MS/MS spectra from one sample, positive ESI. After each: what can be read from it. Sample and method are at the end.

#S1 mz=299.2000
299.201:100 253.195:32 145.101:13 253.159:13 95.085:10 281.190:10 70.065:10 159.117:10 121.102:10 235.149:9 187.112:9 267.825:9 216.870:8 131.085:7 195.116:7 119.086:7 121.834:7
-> Mass differences fit H2O to 281.190, CH2O2 to 253.195, C2H6O to 253.159. Small ions: 159.117 C12H15+, 145.101 C11H13+, 131.085 C10H11+, 121.102 C9H13+, 119.086 C9H11+, 95.085 C7H11+, 70.065 C4H8N+. Commonly read as 70.065 (proline immonium), though other structures fit. Eluted at 2.9 min.

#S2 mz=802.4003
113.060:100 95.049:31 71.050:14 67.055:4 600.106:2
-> Small ions: 113.060 C6H9O2+, 95.049 C6H7O+, 71.050 C4H7O+. Eluted at 8.0 min.

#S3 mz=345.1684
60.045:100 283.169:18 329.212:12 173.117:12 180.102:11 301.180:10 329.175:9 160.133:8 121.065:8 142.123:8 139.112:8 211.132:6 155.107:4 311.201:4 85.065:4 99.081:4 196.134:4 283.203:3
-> Mass differences fit CO2 to 301.180. Small ions: 173.117 C9H17O3+, 160.133 C8H18NO2+, 142.123 C8H16NO+, 139.112 C9H15O+, 121.065 C8H9O+, 60.045 C2H6NO+. Eluted at 3.7 min.

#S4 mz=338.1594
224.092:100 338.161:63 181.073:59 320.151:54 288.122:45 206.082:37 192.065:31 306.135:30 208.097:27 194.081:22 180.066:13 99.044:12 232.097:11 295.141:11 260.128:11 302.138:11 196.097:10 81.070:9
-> Likely formula C17H23NO6 ([M+H]+, ion C17H24NO6+). Eluted at 4.0 min.
Fragment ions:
81.070 C6H9+
99.044 C5H7O2+
180.066 C9H10NO3+
181.073 C9H11NO3+•
192.065 C10H10NO3+
194.081 C10H12NO3+
196.097 C10H14NO3+
206.082 C11H12NO3+
208.097 C11H14NO3+
224.092 C11H14NO4+
232.097 C13H14NO3+
260.128 C15H18NO3+ (C2H6O3 lost)
288.122 C16H18NO4+ (CH6O2 lost)
295.141 C15H21NO5+•
302.138 C17H20NO4+ (2 H2O lost)
306.135 C16H20NO5+ (CH4O lost)
338.161 C17H24NO6+ precursor

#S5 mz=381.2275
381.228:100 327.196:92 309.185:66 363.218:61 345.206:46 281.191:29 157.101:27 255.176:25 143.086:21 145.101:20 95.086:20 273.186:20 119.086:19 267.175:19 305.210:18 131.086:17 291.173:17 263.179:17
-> Likely formula C21H32O6 ([M+H]+, ion C21H33O6+). Eluted at 2.0 min.
Fragment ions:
95.086 C7H11+
119.086 C9H11+
131.086 C10H11+
143.086 C11H11+
145.101 C11H13+
157.101 C12H13+
255.176 C18H23O+
263.179 C20H23+
267.175 C19H23O+
273.186 C18H25O2+
281.191 C20H25O+
309.185 C21H25O2+ (H8O4 lost)
327.196 C21H27O3+ (3 H2O lost)
345.206 C21H29O4+ (2 H2O lost)
363.218 C21H31O5+ (H2O lost)
381.228 C21H33O6+ precursor

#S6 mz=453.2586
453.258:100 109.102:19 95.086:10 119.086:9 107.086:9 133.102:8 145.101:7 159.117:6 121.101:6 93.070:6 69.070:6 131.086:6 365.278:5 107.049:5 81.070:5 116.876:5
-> Small ions: 159.117 C12H15+, 145.101 C11H13+, 133.102 C10H13+, 131.086 C10H11+, 121.101 C9H13+, 119.086 C9H11+, 109.102 C8H13+, 107.086 C8H11+, 95.086 C7H11+, 93.070 C7H9+, 81.070 C6H9+, 69.070 C5H9+. Tentative formulas, best first: C23H37N2O7+ 0.31. Eluted at 4.7 min.

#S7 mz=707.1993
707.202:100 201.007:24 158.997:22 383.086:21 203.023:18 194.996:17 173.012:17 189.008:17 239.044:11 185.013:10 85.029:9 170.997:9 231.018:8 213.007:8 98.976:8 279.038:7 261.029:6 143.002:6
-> Small ions: 85.029 C4H5O2+. Eluted at 0.3 min.

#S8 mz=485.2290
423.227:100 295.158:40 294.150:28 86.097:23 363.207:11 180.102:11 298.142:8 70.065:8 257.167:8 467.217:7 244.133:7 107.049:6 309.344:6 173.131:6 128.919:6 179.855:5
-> Small ions: 107.049 C7H7O+, 86.097 C5H12N+, 70.065 C4H8N+. Commonly read as 86.097 (leucine or isoleucine immonium), though other structures fit. Tentative formulas, best first: C26H33N2O7+ 0.44. Eluted at 2.7 min.

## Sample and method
Source: Rattus norvegicus
Instrument: Q Exactive
Preparation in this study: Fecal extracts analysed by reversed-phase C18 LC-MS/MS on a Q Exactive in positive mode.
Run details: setting: normal light-dark cycle; treatment: prebiotic diet; material: feces
Data set: ONR Primary - Rat - fecal
MassIVE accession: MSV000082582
